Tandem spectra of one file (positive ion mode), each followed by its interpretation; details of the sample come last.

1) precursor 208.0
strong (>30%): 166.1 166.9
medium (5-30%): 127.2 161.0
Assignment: Likely inorganic or metal-containing ion. This scan alone may not settle the call. Confidence 0.78. Eluted at 1334 s.

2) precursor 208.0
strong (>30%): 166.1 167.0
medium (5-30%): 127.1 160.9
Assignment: Likely inorganic or metal-containing ion. This scan alone may not settle the call. Confidence 0.78. Eluted at 1336 s.

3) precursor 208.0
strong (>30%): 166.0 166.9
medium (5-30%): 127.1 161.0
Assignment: Likely inorganic or metal-containing ion. This scan alone may not settle the call. Confidence 0.76. Eluted at 1337 s.

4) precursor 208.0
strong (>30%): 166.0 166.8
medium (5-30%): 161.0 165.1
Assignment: Likely inorganic or metal-containing ion. This scan alone may not settle the call. Confidence 0.78. Eluted at 1338 s.

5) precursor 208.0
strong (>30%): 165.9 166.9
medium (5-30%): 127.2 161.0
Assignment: Likely inorganic or metal-containing ion. This scan alone may not settle the call. Confidence 0.78. Eluted at 1339 s.

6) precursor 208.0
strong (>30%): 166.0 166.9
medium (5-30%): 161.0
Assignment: Likely inorganic or metal-containing ion. This scan alone may not settle the call. Confidence 0.78. Eluted at 1340 s.

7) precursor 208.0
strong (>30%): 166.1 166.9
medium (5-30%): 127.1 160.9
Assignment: Likely inorganic or metal-containing ion. This scan alone may not settle the call. Confidence 0.76. Eluted at 1341 s.

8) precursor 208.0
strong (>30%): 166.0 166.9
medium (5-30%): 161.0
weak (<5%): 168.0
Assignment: Likely inorganic or metal-containing ion. Confidence 0.80. Eluted at 1343 s.

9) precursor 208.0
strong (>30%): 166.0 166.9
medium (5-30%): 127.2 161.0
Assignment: Likely inorganic or metal-containing ion. This scan alone may not settle the call. Confidence 0.78. Eluted at 1344 s.

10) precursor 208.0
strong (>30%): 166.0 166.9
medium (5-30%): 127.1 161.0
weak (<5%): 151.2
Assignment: Likely inorganic or metal-containing ion. This scan alone may not settle the call. Confidence 0.76. Eluted at 1345 s.

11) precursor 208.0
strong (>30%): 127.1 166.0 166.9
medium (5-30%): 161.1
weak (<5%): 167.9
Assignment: Likely inorganic or metal-containing ion. This scan alone may not settle the call. Confidence 0.78. Eluted at 1346 s.

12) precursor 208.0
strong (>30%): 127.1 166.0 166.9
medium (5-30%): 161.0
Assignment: Likely inorganic or metal-containing ion. This scan alone may not settle the call. Confidence 0.78. Eluted at 1347 s.

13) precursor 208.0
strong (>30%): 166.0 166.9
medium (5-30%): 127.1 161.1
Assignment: Likely inorganic or metal-containing ion. Confidence 0.80. Eluted at 1349 s.

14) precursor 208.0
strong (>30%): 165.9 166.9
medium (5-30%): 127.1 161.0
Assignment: Likely inorganic or metal-containing ion. Confidence 0.80. Eluted at 1350 s.

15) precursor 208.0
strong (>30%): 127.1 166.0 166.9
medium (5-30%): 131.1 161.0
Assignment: Likely inorganic or metal-containing ion. Confidence 0.80. Eluted at 1351 s.

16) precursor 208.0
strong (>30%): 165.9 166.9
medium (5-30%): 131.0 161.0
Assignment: Likely inorganic or metal-containing ion. This scan alone may not settle the call. Confidence 0.78. Eluted at 1352 s.

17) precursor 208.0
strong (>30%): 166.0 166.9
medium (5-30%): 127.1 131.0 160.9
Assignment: Likely inorganic or metal-containing ion. This scan alone may not settle the call. Confidence 0.75. Eluted at 1353 s.

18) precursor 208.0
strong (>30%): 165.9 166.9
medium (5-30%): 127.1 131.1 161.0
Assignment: Likely inorganic or metal-containing ion. This scan alone may not settle the call. Confidence 0.78. Eluted at 1355 s.

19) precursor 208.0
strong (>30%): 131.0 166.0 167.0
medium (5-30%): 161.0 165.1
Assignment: Likely inorganic or metal-containing ion. This scan alone may not settle the call. Confidence 0.73. Eluted at 1356 s.

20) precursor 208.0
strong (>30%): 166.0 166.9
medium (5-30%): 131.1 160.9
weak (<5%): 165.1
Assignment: Likely inorganic or metal-containing ion. This scan alone may not settle the call. Confidence 0.76. Eluted at 1357 s.

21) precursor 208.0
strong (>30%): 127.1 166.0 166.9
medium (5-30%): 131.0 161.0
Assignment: Likely inorganic or metal-containing ion. This scan alone may not settle the call. Confidence 0.74. Eluted at 1358 s.

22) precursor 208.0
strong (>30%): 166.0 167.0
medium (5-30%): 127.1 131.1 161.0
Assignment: Likely inorganic or metal-containing ion. This scan alone may not settle the call. Confidence 0.74. Eluted at 1359 s.

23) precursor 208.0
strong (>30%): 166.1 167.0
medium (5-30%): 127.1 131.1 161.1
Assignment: Likely inorganic or metal-containing ion. This scan alone may not settle the call. Confidence 0.75. Eluted at 1360 s.

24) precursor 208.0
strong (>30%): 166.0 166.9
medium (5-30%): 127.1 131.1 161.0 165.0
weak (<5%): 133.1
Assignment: Likely inorganic or metal-containing ion. This scan alone may not settle the call. Confidence 0.78. Eluted at 1362 s.

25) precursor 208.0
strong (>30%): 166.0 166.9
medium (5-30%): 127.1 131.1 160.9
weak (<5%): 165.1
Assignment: Likely inorganic or metal-containing ion. This scan alone may not settle the call. Confidence 0.78. Eluted at 1363 s.

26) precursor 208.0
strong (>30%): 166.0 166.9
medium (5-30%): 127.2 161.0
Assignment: Likely inorganic or metal-containing ion. This scan alone may not settle the call. Confidence 0.78. Eluted at 1364 s.

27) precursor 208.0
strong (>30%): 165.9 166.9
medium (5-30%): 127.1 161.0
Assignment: Likely inorganic or metal-containing ion. This scan alone may not settle the call. Confidence 0.73. Eluted at 1366 s.

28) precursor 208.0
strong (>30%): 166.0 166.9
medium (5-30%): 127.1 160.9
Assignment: Likely inorganic or metal-containing ion. This scan alone may not settle the call. Confidence 0.78. Eluted at 1368 s.

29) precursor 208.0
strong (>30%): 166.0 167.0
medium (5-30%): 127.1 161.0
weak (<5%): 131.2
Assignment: Likely inorganic or metal-containing ion. This scan alone may not settle the call. Confidence 0.59. Eluted at 1369 s.

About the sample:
Species: Thalassiosira pseudonana
Instrument: Thermo Scientific LTQ FT Ultra
Extract: 90:10 water:acetonitrile
Method: reverse phase LC, LTQ FT Ultra, ESI positive
Data set: MetaboLights MTBLS144 - GNPS Dissolved organic matter produced by Thalassiosira pseudonana
Keywords: Thalassiosira pseudonana
